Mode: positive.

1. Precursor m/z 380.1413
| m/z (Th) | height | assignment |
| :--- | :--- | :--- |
| 86.0969 | 4.5 | C5H12N+ |
| 120.0807 | 25.6 | C8H10N+ |
| 148.0614 | 2.9 |  |
| 166.0868 | 15.2 | C9H12NO2+ |
| 215.1032 | 5.8 | C9H15N2O4+ |
| 235.1074 | 23.7 | C12H15N2O3+ |
| 237.1222 | 3.4 |  |
| 242.1160 | 3.7 |  |
| 249.0477 | 3.8 | C9H10N2NaO5+ |
| 267.0586 | 93.7 | C9H12N2NaO6+ |
| 281.1126 | 58.5 | C13H17N2O5+ loss of C2H6NNaO2 |
| 357.1086 | 2.9 |  |
| 380.1417 | 100.0 | C15H23N3NaO7+ (precursor) |
Which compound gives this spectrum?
Tentative composition C15H23N3NaO7+. Another ion of the same compound would help confirm this. Elutes at 1.9 min.

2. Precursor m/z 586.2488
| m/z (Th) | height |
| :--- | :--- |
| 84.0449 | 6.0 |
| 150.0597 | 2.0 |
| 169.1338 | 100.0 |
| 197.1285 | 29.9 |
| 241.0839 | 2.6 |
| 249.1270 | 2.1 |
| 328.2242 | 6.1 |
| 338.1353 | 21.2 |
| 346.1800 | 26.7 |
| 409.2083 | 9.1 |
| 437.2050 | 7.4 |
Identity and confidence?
By mass alone: 169.1338 C9H17N2O+, 84.0449 C4H6NO+. Elutes at 2.2 min.

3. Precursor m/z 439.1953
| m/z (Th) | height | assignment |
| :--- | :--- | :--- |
| 86.0965 | 28.3 | C5H12N+ |
| 98.0601 | 13.1 | C5H8NO+ |
| 102.0549 | 3.2 | C4H8NO2+ |
| 126.0551 | 10.7 | C6H8NO2+ |
| 177.0632 | 1.9 |  |
| 183.1493 | 39.6 | C10H19N2O+ |
| 188.0680 | 1.9 |  |
| 195.0739 | 15.7 | C7H12N2NaO3+ |
| 195.1124 | 5.4 | C10H15N2O2+ |
| 197.0921 | 4.8 | C9H13N2O3+ |
| 211.1443 | 36.9 | C11H19N2O2+ |
| 229.1548 | 65.0 | C11H21N2O3+ |
| 296.1356 | 11.3 |  |
| 324.1315 | 3.4 | C16H19N3NaO3+ |
| 326.2076 | 64.8 |  |
| 342.1424 | 42.0 | C16H21N3NaO4+ loss of C5H7NO |
| 439.1952 | 100.0 | C21H28N4NaO5+ (precursor) |
Annotation?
C21H28N4NaO5+; most likely C21H28N4O5 as [M+Na]+. No structure assigned. Elutes at 2.4 min.
Possible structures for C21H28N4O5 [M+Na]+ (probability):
  NCC(=O)N1CCCC1C(=O)NC(Cc1ccccc1)C(=O)N1CCCC1C(=O)O (in silico) (0.09)
  O=C(CNC(=O)C1CCCN1)NC(Cc1ccccc1)C(=O)N1CCCC1C(=O)O (in silico) (0.05)
  NC(Cc1ccccc1)C(=O)N1CCCC1C(=O)NCC(=O)N1CCCC1C(=O)O (0.03)
  none of these (0.83)

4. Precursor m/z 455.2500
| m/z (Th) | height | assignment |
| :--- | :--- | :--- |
| 84.0446 | 6.0 | C4H6NO+ |
| 86.0966 | 2.1 | C5H12N+ |
| 98.0601 | 11.9 | C5H8NO+ |
| 102.0549 | 8.5 | C4H8NO2+ |
| 116.0701 | 1.3 |  |
| 118.0861 | 1.6 | C5H12NO2+ |
| 126.0548 | 11.6 | C6H8NO2+ |
| 132.1023 | 2.1 | C6H14NO2+ |
| 167.1181 | 4.2 | C9H15N2O+ |
| 181.0973 | 5.7 | C9H13N2O2+ |
| 183.1131 | 7.3 | C9H15N2O2+ |
| 195.1125 | 6.5 | C10H15N2O2+ |
| 197.1286 | 11.8 | C10H17N2O2+ |
| 199.1076 | 33.2 | C9H15N2O3+ |
| 209.0921 | 4.5 | C10H13N2O3+ |
| 215.1398 | 4.1 | C10H19N2O3+ |
| 227.1027 | 37.7 | C10H15N2O4+ |
| 229.1184 | 8.7 | C10H17N2O4+ |
| 243.1343 | 20.0 | C11H19N2O4+ |
| 245.1131 | 9.9 | C10H17N2O5+ |
| 250.2874 | 1.2 |  |
| 261.1432 | 1.6 |  |
| 324.1547 | 5.8 | C15H22N3O5+ |
| 338.1349 | 1.2 |  |
| 340.1853 | 1.5 |  |
| 342.1670 | 17.7 | C15H24N3O6+ |
| 358.1979 | 34.8 | C16H28N3O6+ loss of C5H7NO |
| 455.2504 | 100.0 | C21H35N4O7+ (precursor) |
Annotation?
Tentative composition C21H35N4O7+. This spectrum alone may not be enough to confirm it. Elutes at 2.0 min.

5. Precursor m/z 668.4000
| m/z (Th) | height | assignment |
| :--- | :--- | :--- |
| 86.0967 | 81.8 | C5H12N+ |
| 98.0604 | 29.8 | C5H8NO+ |
| 126.0553 | 27.5 | C6H8NO2+ |
| 130.0497 | 5.7 | C5H8NO3+ |
| 147.0768 | 15.9 | C5H11N2O3+ |
| 167.1191 | 5.5 |  |
| 183.1495 | 89.3 | C10H19N2O+ |
| 195.1126 | 10.1 | C10H15N2O2+ |
| 211.1444 | 66.8 | C11H19N2O2+ |
| 231.0998 | 5.1 | C10H11N6O+ |
| 248.1244 | 45.9 | C9H18N3O5+ |
| 294.1798 | 4.5 |  |
| 308.1962 | 34.9 | C16H26N3O3+ |
| 312.1934 | 18.8 | C16H22N7+ |
| 393.2866 | 6.5 | C21H37N4O3+ |
| 393.9175 | 5.0 |  |
| 409.2451 | 9.9 | C20H33N4O5+ |
| 421.2783 | 14.8 |  |
| 440.2497 | 6.7 | C20H34N5O6+ |
| 458.2642 | 37.0 |  |
| 482.9763 | 4.9 |  |
| 504.3223 | 5.8 |  |
| 522.3253 | 8.4 | C21H44N7O8+ |
| 555.3148 | 100.0 | C25H43N6O8+ |
| 650.3904 | 6.9 |  |
| 668.4009 | 73.0 | C31H54N7O9+ (precursor) |
Best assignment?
Tentatively CCC(C)C(N)C(=O)N1CCCC1C(=O)N1CCCC1C(=O)NC(CC(C)C)C(=O)NC(C(=O)NC(CCC(N)=O)C(=O)O)C(C)O or a related isomer (C31H53N7O9, [M+H]+). Likely class: Polypeptides. Elutes at 2.3 min.
Possible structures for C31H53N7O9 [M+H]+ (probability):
  CCC(C)C(N)C(=O)N1CCCC1C(=O)N1CCCC1C(=O)NC(CC(C)C)C(=O)NC(C(=O)NC(CCC(N)=O)C(=O)O)C(C)O (0.24)
  none of these (0.76)

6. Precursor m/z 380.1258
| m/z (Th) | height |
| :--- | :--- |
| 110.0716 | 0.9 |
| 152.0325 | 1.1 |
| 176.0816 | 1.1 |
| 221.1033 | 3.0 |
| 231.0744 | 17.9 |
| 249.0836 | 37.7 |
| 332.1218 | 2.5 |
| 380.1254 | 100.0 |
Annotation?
C15H23N3NaO5S+; most likely C15H23N3O5S as [M+Na]+. No structure assigned. Elutes at 1.7 min.

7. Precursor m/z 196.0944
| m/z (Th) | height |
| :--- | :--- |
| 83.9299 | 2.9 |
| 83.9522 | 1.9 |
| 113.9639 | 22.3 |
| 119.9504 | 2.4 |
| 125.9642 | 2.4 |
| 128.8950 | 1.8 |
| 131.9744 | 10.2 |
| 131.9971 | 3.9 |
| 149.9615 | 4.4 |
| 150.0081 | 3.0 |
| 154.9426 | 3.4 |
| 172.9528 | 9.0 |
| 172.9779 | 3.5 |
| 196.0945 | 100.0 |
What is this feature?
Ion formula C8H15NNaO3+; adduct and structure open. Another ion of the same compound would help confirm this. Elutes at 2.0 min.

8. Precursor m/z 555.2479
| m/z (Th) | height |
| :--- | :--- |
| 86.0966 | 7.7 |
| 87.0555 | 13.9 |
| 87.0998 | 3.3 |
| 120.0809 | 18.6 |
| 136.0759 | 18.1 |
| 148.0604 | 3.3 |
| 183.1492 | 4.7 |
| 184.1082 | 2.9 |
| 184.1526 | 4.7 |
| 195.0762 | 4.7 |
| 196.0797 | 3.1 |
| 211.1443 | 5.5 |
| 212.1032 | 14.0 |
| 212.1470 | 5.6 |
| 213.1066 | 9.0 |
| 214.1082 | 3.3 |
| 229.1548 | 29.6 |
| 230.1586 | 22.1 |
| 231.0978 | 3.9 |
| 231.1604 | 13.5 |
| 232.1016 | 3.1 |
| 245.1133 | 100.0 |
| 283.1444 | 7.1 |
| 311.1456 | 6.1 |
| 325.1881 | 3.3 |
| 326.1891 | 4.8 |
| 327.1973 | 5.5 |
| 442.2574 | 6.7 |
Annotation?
By mass alone: 136.0759 C8H10NO+, 120.0809 C8H10N+, 87.0555 C3H7N2O+, 86.0966 C5H12N+. Possible markers: 136.0759 (tyrosine immonium), 120.0809 (phenylalanine immonium). Elutes at 2.3 min.

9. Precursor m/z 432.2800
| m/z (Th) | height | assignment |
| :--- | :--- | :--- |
| 86.0967 | 2.3 |  |
| 87.0442 | 6.1 | C4H7O2+ |
| 89.0599 | 100.0 | C4H9O2+ (piece *CCOCCO) |
| 133.0860 | 64.1 | C6H13O3+ (piece *CCOCCOCCO) |
| 177.1123 | 23.4 | C8H17O4+ (piece *CCOCCOCCOCCO) |
| 415.2540 | 21.2 | C18H39O10+ loss of NH3 |
What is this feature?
[M+NH4]+ of C18H38O10, probably Nonaethylene glycol, OCCOCCOCCOCCOCCOCCOCCOCCOCCO. Likely class: Organooxygen compounds. Elutes at 2.1 min.
Possible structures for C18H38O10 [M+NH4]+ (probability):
  Nonaethylene glycol, OCCOCCOCCOCCOCCOCCOCCOCCOCCO (0.88)
  none of these (0.12)

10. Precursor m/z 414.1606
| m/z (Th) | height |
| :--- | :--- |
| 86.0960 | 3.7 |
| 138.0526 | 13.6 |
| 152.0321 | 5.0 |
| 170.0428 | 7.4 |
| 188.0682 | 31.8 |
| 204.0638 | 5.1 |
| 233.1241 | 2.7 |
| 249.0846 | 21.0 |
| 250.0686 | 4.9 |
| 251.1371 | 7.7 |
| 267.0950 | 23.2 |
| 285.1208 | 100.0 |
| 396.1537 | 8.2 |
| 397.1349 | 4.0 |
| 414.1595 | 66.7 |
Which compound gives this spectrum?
Unknown. Elutes at 2.0 min.

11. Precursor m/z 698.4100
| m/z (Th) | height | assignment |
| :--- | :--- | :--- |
| 86.0967 | 8.8 | C5H12N+ |
| 92.0241 | 2.1 |  |
| 122.8447 | 2.4 |  |
| 143.1180 | 3.9 |  |
| 171.1130 | 9.8 | C8H15N2O2+ |
| 183.1492 | 54.2 | C10H19N2O+ |
| 199.1081 | 10.7 | C9H15N2O3+ |
| 209.0531 | 3.8 |  |
| 211.1443 | 39.3 | C11H19N2O2+ |
| 215.1392 | 10.6 | C10H19N2O3+ |
| 217.1184 | 50.8 | C9H17N2O4+ |
| 244.1653 | 2.2 |  |
| 268.1661 | 12.6 | C13H22N3O3+ |
| 294.1816 | 18.7 | C15H24N3O3+ |
| 306.1059 | 59.3 | C11H18N2O8+• |
| 307.1092 | 41.7 | C6H19N4O10+ |
| 312.1915 | 44.6 | C15H26N3O4+ |
| 318.1656 | 21.4 | C13H24N3O6+ |
| 365.2181 | 7.7 |  |
| 383.2286 | 11.8 |  |
| 419.1907 | 69.3 | C19H31O10+ |
| 420.1932 | 100.0 |  |
| 454.3043 | 2.6 |  |
| 474.7793 | 2.1 |  |
| 482.2962 | 19.7 |  |
| 503.7929 | 2.2 |  |
| 510.2945 | 3.4 |  |
| 528.3041 | 34.4 | C24H42N5O8+ |
Best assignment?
C32H56N7O10+; most likely C32H55N7O10 as [M+H]+. No structure assigned. A better scan would help confirm this. Elutes at 2.0 min.

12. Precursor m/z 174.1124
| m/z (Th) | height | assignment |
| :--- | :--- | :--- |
| 86.0966 | 100.0 | C5H12N+ loss of C3H4O3 |
| 128.1071 | 23.9 | C7H14NO+ loss of CH2O2 |
| 132.1020 | 30.6 | C6H14NO2+ loss of C2H2O |
Which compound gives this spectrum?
Tentatively N-acetyl-l-leucine, CC(=O)NC(CC(C)C)C(=O)O or a related isomer (C8H15NO3, [M+H]+). Likely class: Carboxylic acids and derivatives. Elutes at 2.1 min.
Possible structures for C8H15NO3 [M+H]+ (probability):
  N-acetyl-l-leucine, CC(=O)NC(CC(C)C)C(=O)O (0.63)
  N-Acetyl-allo-isoleucine, CCC(C)C(NC(C)=O)C(=O)O (0.06)
  N-acetyl-d-norleucine, CCCCC(NC(C)=O)C(=O)O (0.06)
  none of these (0.25)

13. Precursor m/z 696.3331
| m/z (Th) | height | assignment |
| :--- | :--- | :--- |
| 129.1298 | 2.1 |  |
| 133.9415 | 2.4 |  |
| 391.0542 | 2.6 | C18H12N2NaO7+ |
| 425.2174 | 16.0 |  |
| 471.2219 | 4.8 |  |
| 505.6568 | 3.1 |  |
| 568.2764 | 18.5 |  |
| 572.4233 | 3.0 |  |
| 651.3123 | 12.2 | C31H44N6NaO8+ loss of CH3NO |
| 696.3339 | 100.0 | C32H47N7NaO9+ (precursor) |
Annotation?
C32H47N7NaO9+; most likely C32H47N7O9 as [M+Na]+. No structure assigned. A better scan would help confirm this. Elutes at 1.9 min.
Possible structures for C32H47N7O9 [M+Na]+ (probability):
  CC(N)C(=O)NC(C(=O)N1CCCC1C(=O)NC(Cc1ccc(O)cc1)C(=O)N1CCCC1C(=O)NC(CCC(N)=O)C(=O)O)C(C)C (0.38)
  CC(=O)NCCCCC(N)C(=O)N1CCCC1C(=O)NC(Cc1ccc(O)cc1)C(=O)N1CCCC1C(=O)NC(CCC(N)=O)C(=O)O (in silico) (0.04)
  none of these (0.58)

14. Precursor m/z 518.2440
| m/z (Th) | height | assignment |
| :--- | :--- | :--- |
| 84.0446 | 49.4 | C4H6NO+ |
| 84.0815 | 3.2 |  |
| 86.0964 | 25.1 | C5H12N+ |
| 102.0550 | 63.2 | C4H8NO2+ |
| 110.0715 | 3.6 |  |
| 116.0710 | 10.6 | C5H10NO2+ |
| 130.0499 | 26.0 | C5H8NO3+ |
| 132.1023 | 3.3 |  |
| 143.0815 | 4.3 | C6H11N2O2+ |
| 148.0605 | 52.0 | C5H10NO4+ |
| 166.0534 | 3.8 |  |
| 171.1126 | 46.7 | C8H15N2O2+ |
| 181.0970 | 5.7 | C9H13N2O2+ |
| 187.1073 | 3.2 |  |
| 189.0876 | 3.9 |  |
| 197.1285 | 59.0 | C10H17N2O2+ |
| 199.1082 | 45.9 | C9H15N2O3+ |
| 215.1397 | 4.9 | C10H19N2O3+ |
| 225.1237 | 29.8 | C11H17N2O3+ |
| 233.1508 | 24.9 |  |
| 241.0822 | 37.6 | C10H13N2O5+ |
| 243.1339 | 4.2 | C11H19N2O4+ |
| 259.0921 | 53.1 | C10H15N2O6+ |
| 277.1039 | 15.3 | C10H17N2O7+ |
| 312.1919 | 16.2 | C15H26N3O4+ |
| 326.1732 | 3.6 |  |
| 330.2021 | 100.0 | C15H28N3O5+ |
| 354.1662 | 29.9 | C16H24N3O6+ |
Annotation?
C21H36N5O10+; most likely C21H32N4O10 as [M+NH4]+. No structure assigned. A better scan would help confirm this. Elutes at 1.9 min.
Possible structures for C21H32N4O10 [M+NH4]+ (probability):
  CC(C)CC(NC(=O)C1CCC(=O)N1)C(=O)NC(CCC(=O)O)C(=O)NC(CCC(=O)O)C(=O)O (in silico) (0.09)
  CCC(C)C(NC(=O)C1CCC(=O)N1)C(=O)NC(CCC(=O)O)C(=O)NC(CCC(=O)O)C(=O)O (in silico) (0.05)
  none of these (0.86)

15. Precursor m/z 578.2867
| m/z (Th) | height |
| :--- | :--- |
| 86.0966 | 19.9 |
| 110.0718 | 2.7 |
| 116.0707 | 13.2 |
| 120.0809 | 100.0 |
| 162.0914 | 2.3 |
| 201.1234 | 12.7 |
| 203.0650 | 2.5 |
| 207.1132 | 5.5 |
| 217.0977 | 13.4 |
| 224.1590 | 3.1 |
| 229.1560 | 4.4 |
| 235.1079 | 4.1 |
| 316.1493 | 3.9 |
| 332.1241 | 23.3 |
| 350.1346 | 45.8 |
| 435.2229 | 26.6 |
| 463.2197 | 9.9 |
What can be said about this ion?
By mass alone: 120.0809 C8H10N+, 116.0707 C5H10NO2+, 86.0966 C5H12N+. Possible markers: 120.0809 (phenylalanine immonium), 86.0966 (leucine or isoleucine immonium). Elutes at 2.4 min.

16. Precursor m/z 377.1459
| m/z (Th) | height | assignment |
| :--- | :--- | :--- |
| 81.0336 | 2.2 |  |
| 84.9599 | 14.6 |  |
| 99.0443 | 6.5 | C5H7O2+ |
| 172.0865 | 6.8 | C10H10N3+ |
| 200.0820 | 1.9 |  |
| 216.0761 | 1.9 |  |
| 243.0879 | 80.6 | C12H11N4O2+ (piece *n1c2nc(=O)[nH]c(=O)c-2nc2cc(C)c(C)cc21) |
| 285.1125 | 10.9 |  |
| 295.0956 | 5.5 |  |
| 303.1227 | 4.8 |  |
| 313.1069 | 48.0 | C16H15N3O4+• |
| 331.1175 | 19.5 | C16H17N3O5+• |
| 359.1351 | 4.2 | C17H19N4O5+ loss of H2O |
| 377.1460 | 100.0 | C17H21N4O6+ (precursor) |
Best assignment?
[M+H]+ of C17H20N4O6, probably Riboflavin, Cc1cc2nc3c(=O)[nH]c(=O)nc-3n(CC(O)C(O)C(O)CO)c2cc1C. Likely class: Pteridines and derivatives. Elutes at 2.1 min.
Possible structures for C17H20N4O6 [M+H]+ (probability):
  Riboflavin, Cc1cc2nc3c(=O)[nH]c(=O)nc-3n(CC(O)C(O)C(O)CO)c2cc1C (0.87)
  none of these (0.13)

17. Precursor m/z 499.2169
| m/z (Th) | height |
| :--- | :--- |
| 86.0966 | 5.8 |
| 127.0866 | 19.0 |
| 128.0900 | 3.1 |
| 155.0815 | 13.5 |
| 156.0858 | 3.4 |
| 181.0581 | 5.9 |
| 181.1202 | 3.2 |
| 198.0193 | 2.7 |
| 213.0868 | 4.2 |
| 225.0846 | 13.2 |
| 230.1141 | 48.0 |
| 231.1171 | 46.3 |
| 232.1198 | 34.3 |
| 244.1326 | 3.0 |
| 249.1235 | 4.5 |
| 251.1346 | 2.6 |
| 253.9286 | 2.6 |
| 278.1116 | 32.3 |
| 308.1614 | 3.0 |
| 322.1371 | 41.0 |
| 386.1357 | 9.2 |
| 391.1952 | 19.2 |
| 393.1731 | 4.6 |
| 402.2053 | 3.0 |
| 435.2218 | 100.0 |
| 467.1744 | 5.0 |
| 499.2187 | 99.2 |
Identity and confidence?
By mass alone: 155.0815 C7H11N2O2+, 127.0866 C6H11N2O+, 86.0966 C5H12N+. Elutes at 1.6 min.

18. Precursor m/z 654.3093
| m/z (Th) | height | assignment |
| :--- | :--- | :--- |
| 86.0966 | 14.1 | C5H12N+ |
| 115.0867 | 38.7 | C5H11N2O+ |
| 198.1241 | 11.7 | C9H16N3O2+ |
| 217.1179 | 2.5 |  |
| 226.1189 | 74.4 | C10H16N3O3+ |
| 241.0813 | 6.1 | C10H13N2O5+ |
| 258.1090 | 16.8 |  |
| 259.0923 | 14.8 | C10H15N2O6+ |
| 276.1191 | 7.4 | C10H18N3O6+ |
| 315.1777 | 2.1 |  |
| 338.1384 | 2.5 |  |
| 355.1602 | 6.5 |  |
| 356.1456 | 32.6 |  |
| 373.1721 | 100.0 | C15H25N4O7+ |
| 396.2236 | 5.6 |  |
What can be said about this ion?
C28H44N7O11+; most likely C28H43N7O11 as [M+H]+. No structure assigned. Likely class: Polypeptides. Elutes at 2.0 min.

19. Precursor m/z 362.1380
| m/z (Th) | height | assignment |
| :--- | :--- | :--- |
| 86.0967 | 2.9 |  |
| 104.0529 | 6.5 | C4H10NS+ |
| 110.0706 | 2.0 |  |
| 116.0706 | 100.0 | C5H10NO2+ |
| 153.0658 | 6.8 | C7H9N2O2+ |
| 154.0496 | 2.3 |  |
| 159.0585 | 2.7 |  |
| 171.0763 | 48.1 | C7H11N2O3+ |
| 189.1230 | 2.6 |  |
| 219.0800 | 26.0 | C8H15N2O3S+ |
| 247.0735 | 2.9 |  |
What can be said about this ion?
Tentatively Asp-Met-Pro, CSCCC(NC(=O)C(N)CC(=O)O)C(=O)N1CCCC1C(=O)O or a related isomer (C14H23N3O6S, [M+H]+). Likely class: Carboxylic acids and derivatives. Elutes at 1.5 min.
Possible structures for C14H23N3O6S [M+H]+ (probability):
  Asp-Met-Pro, CSCCC(NC(=O)C(N)CC(=O)O)C(=O)N1CCCC1C(=O)O (0.41)
  Met-Asp-Pro, CSCCC(N)C(=O)NC(CC(=O)O)C(=O)N1CCCC1C(=O)O (0.04)
  none of these (0.55)

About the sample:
The study covers: Pseudomonas, Bacillus
Acquired on: Q Exactive
Study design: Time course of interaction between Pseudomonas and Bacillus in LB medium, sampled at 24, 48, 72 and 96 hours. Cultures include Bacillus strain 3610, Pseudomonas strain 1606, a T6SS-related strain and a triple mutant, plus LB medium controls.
Time: 96 hours
Medium: LB
Strain: 3610
Study: Pseud Bac timecourse
